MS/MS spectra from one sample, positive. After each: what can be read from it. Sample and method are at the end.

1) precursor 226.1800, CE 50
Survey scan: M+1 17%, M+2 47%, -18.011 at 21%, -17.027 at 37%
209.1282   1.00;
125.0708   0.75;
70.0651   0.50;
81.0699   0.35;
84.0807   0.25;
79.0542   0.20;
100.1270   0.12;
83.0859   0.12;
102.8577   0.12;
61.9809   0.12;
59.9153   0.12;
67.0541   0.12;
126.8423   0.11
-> Composition C13H24NO2+; not identified further. This scan alone may not settle the call. Some main peaks are unassigned, so the spectrum may be mixed. Retention time: 45 s.

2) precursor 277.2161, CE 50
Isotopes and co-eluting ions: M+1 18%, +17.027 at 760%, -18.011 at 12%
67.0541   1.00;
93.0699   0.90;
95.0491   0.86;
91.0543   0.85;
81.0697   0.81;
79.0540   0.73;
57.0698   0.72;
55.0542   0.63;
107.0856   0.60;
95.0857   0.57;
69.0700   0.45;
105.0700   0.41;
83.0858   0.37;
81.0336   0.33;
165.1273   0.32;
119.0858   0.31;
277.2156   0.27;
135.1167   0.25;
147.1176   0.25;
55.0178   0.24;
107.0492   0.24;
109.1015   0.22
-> Low-mass fragments fit 95.0491 C6H7O+, 93.0699 C7H9+, 67.0541 C5H7+. No formula scored well. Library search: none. Retention time: 48 s.

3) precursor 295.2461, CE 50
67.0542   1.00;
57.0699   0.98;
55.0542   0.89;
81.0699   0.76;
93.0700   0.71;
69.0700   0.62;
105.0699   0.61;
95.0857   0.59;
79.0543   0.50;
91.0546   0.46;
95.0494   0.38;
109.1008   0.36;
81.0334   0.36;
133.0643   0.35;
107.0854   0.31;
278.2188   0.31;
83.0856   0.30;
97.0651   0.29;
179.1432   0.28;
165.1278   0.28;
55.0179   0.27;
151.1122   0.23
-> Neutral losses: NH3 to 278.2188. Composition C18H32NO2+; not identified further. What was isolated is the M+1 isotope of that ion. Retention time: 46 s.

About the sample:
Organism or sample type: Escherichia coli
Instrument: Thermo Orbitrap Exploris 240
This injection: material: culture supernatant; strain: clinical isolate; time: 4 h; dose: 4x MIC
Dataset: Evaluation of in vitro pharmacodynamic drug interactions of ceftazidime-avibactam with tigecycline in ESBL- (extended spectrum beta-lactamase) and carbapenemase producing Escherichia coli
